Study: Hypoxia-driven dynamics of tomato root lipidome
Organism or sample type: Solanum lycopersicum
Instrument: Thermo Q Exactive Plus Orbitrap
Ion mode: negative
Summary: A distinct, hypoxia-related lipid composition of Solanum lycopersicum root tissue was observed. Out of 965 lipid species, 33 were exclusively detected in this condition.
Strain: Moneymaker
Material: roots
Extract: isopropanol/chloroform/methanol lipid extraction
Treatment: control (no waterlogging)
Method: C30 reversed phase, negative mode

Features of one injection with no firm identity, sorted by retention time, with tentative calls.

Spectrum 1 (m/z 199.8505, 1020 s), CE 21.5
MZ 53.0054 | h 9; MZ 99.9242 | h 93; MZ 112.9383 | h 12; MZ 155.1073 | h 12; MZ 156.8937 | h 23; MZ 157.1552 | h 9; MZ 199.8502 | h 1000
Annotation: Likely inorganic or metal-containing ion. Estimated probability 0.80.

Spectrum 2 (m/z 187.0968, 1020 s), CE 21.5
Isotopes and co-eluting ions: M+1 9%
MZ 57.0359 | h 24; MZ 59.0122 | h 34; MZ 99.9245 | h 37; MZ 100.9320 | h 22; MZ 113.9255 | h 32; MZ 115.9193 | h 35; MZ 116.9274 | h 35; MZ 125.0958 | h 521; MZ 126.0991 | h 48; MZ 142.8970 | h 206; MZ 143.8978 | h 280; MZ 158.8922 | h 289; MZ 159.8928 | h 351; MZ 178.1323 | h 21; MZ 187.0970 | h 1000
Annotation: Likely inorganic or metal-containing ion. This scan alone may not settle the call. Estimated probability 0.78.

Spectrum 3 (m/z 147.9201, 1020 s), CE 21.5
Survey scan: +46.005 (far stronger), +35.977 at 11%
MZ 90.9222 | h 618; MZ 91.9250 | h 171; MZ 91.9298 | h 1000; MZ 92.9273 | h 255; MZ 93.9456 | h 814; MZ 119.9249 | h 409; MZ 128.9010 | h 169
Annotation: Likely inorganic or metal-containing ion. Estimated probability 0.80.

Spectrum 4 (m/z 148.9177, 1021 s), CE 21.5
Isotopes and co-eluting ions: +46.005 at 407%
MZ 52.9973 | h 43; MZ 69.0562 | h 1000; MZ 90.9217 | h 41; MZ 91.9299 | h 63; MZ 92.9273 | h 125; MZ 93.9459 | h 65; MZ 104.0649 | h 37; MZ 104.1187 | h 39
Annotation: Likely inorganic or metal-containing ion. This scan alone may not settle the call. Estimated probability 0.78.

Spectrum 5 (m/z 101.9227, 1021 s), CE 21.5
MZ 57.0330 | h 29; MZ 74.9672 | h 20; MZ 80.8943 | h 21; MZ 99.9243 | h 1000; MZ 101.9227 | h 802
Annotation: Likely inorganic or metal-containing ion. Estimated probability 0.65. The spectrum may be mixed.

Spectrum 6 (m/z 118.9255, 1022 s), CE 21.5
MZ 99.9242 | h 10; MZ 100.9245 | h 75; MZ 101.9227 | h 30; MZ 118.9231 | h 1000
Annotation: Likely inorganic or metal-containing ion. Estimated probability 0.80. The spectrum may be mixed.

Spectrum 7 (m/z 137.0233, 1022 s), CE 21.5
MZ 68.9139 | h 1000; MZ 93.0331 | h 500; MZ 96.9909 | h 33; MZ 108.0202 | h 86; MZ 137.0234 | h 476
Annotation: Likely inorganic or metal-containing ion. This scan alone may not settle the call. Estimated probability 0.78. The spectrum may be mixed.

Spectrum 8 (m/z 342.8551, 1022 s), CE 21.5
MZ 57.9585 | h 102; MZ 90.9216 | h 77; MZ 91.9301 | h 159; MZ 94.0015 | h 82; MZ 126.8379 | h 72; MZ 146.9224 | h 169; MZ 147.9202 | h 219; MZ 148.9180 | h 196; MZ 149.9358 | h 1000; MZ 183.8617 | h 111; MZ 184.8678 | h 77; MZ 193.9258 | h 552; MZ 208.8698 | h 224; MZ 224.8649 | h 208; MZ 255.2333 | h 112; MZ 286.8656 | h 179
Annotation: Likely inorganic or metal-containing ion. Estimated probability 0.80.

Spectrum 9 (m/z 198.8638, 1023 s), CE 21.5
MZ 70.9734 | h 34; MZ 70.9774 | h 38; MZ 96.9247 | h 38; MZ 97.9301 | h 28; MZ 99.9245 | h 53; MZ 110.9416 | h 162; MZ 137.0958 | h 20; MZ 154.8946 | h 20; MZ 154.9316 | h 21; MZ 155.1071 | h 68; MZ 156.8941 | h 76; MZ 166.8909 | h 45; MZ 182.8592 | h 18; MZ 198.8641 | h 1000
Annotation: Likely inorganic or metal-containing ion. Estimated probability 0.80. The spectrum may be mixed.

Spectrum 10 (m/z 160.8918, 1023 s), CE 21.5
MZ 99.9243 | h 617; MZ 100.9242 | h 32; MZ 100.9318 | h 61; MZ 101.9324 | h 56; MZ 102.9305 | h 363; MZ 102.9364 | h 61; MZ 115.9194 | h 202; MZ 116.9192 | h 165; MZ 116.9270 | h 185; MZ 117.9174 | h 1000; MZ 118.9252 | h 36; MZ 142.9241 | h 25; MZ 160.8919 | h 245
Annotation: Likely inorganic or metal-containing ion. Estimated probability 0.80. The spectrum may be mixed.

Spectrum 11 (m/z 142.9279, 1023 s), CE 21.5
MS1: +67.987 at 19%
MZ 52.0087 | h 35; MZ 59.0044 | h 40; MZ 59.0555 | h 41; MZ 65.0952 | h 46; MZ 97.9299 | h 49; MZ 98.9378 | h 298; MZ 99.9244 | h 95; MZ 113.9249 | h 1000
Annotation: Likely inorganic or metal-containing ion. This scan alone may not settle the call. Estimated probability 0.78.

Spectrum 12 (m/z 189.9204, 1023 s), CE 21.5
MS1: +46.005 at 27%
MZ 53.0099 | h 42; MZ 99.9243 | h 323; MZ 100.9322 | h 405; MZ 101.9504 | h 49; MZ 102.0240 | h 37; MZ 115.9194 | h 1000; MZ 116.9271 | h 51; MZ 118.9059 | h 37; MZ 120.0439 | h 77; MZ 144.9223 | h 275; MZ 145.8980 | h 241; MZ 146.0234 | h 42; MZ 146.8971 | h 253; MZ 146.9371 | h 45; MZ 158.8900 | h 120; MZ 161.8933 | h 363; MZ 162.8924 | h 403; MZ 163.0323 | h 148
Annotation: Likely inorganic or metal-containing ion. Estimated probability 0.80.

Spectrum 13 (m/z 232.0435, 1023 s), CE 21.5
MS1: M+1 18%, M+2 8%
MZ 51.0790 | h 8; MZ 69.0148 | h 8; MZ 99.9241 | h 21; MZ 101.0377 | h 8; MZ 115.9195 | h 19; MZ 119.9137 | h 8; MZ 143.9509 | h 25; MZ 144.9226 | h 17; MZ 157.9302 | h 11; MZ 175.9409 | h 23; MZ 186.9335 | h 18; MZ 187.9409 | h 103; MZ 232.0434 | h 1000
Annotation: Likely inorganic or metal-containing ion. Estimated probability 0.80.

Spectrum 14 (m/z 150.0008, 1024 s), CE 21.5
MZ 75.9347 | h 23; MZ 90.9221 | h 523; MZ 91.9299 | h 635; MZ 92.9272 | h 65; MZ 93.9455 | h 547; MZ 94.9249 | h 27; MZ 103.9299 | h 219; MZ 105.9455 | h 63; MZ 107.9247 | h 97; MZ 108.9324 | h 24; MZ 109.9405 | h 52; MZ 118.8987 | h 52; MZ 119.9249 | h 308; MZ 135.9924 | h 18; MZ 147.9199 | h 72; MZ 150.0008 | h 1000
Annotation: Likely inorganic or metal-containing ion. Estimated probability 0.80. The spectrum may be mixed.

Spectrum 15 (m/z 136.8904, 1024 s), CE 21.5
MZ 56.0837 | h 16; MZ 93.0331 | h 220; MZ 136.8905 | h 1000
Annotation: Likely inorganic or metal-containing ion. This scan alone may not settle the call. Estimated probability 0.78. The spectrum may be mixed.

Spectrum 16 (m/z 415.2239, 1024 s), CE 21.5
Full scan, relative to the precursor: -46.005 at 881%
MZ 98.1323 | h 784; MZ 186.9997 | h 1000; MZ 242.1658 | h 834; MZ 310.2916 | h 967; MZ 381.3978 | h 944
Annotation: Ion formula probably C23H31N2O5-. This ion alone may not settle the call. Some main peaks are unassigned, so the spectrum may be mixed.

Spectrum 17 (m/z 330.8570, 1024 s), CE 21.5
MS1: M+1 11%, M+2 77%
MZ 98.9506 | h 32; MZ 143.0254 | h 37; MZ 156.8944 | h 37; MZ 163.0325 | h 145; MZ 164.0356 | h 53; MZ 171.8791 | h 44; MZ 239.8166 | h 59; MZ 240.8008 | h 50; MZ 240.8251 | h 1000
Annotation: Likely inorganic or metal-containing ion. This scan alone may not settle the call. Estimated probability 0.78.

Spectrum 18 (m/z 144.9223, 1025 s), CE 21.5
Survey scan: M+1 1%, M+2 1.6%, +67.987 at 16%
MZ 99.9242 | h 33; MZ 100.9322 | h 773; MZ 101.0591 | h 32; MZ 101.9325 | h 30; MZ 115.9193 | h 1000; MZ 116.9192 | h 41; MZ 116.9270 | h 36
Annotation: Likely inorganic or metal-containing ion. Estimated probability 0.80.

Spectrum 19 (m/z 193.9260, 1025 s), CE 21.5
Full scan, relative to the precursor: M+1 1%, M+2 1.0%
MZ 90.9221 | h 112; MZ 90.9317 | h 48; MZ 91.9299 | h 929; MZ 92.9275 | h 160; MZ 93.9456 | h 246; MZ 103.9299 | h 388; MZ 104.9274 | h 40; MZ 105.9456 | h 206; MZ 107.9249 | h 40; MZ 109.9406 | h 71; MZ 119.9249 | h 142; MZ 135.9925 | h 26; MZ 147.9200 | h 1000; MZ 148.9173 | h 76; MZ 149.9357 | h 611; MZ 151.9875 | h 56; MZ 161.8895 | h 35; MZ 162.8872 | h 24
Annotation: Likely inorganic or metal-containing ion. Estimated probability 0.80.

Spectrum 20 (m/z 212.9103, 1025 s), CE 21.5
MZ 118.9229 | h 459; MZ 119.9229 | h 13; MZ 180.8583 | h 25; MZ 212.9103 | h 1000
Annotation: Likely inorganic or metal-containing ion. Estimated probability 0.80.

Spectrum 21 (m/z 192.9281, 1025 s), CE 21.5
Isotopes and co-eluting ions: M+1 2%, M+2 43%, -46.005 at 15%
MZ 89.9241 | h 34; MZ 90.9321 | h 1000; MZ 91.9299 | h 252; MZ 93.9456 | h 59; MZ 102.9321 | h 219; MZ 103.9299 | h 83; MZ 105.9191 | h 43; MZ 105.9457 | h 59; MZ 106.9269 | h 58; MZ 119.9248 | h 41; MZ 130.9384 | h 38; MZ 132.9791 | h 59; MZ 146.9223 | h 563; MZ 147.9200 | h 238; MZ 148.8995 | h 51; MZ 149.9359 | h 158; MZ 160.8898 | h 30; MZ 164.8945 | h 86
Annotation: Likely inorganic or metal-containing ion. Estimated probability 0.80.

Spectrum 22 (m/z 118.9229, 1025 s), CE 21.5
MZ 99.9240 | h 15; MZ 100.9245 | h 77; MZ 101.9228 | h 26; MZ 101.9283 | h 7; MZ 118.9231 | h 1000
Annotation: Likely inorganic or metal-containing ion. Estimated probability 0.80.

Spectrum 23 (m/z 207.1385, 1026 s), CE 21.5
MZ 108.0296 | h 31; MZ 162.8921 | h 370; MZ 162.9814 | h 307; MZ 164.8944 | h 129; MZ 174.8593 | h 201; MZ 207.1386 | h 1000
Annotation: Likely inorganic or metal-containing ion. Estimated probability 0.80. The spectrum may be mixed.

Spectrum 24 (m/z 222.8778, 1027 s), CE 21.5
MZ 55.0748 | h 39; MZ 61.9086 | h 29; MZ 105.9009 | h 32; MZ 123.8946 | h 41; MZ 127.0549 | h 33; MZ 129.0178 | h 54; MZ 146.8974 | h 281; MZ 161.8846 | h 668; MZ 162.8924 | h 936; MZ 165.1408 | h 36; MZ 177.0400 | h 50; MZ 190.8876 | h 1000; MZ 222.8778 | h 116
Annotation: Likely inorganic or metal-containing ion. Estimated probability 0.80.

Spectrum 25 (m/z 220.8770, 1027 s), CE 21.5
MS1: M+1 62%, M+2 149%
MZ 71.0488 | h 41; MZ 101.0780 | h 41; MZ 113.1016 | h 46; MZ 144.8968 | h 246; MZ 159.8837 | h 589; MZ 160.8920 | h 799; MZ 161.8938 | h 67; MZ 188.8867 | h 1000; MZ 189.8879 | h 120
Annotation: Likely inorganic or metal-containing ion. Estimated probability 0.80.
